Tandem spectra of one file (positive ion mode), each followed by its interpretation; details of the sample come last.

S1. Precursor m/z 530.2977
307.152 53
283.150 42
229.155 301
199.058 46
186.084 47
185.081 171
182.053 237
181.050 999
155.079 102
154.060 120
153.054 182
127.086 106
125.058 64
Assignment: Ion C27H40N5O6+, likely [M+H]+ of C27H39N5O6; structure open. Likely class: Polypeptides. A better scan would help confirm this. Confidence 0.93. Eluted at 207 s.
Peak assignments: 127.086 = C6H11N2O+; 153.054 = C8H9O3+; 229.155 = C11H21N2O3+; 283.150 = C22H19+
Candidates for C27H39N5O6 [M+H]+, with the chance of each: CCC(C)C(NC(=O)C1CCCN1C(=O)C(Cc1ccccc1)NC(=O)C1CCCN1C(=O)CN)C(=O)O, p=0.44; CC(C)CC(NC(=O)C1CCCN1C(=O)C(Cc1ccccc1)NC(=O)C1CCCN1C(=O)CN)C(=O)O, p=0.19; none of these, p=0.37

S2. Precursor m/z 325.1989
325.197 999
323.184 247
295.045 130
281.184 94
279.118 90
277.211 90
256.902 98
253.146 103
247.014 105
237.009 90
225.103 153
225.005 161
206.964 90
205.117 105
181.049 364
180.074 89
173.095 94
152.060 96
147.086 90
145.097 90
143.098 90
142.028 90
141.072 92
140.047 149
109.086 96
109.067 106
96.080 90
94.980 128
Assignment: By mass alone: 96.080 C6H10N+. Formula: undetermined. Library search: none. Eluted at 209 s.

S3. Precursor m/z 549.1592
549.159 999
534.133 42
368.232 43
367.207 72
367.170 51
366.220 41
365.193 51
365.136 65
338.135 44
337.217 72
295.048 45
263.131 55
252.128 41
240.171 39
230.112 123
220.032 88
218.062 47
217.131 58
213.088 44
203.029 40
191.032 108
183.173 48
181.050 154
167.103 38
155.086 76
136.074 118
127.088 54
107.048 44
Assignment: Best ion formula, uncertain: C24H30NaO13+. A better scan would help confirm this. Eluted at 212 s.

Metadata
Study organism: Homo sapiens
Instrument: maXis
Preparation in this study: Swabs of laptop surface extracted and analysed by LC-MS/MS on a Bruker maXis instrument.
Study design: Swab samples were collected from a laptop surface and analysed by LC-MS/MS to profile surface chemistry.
Setting: laptop surface
Material: laptop surface swab
Project: laptop v3
MassIVE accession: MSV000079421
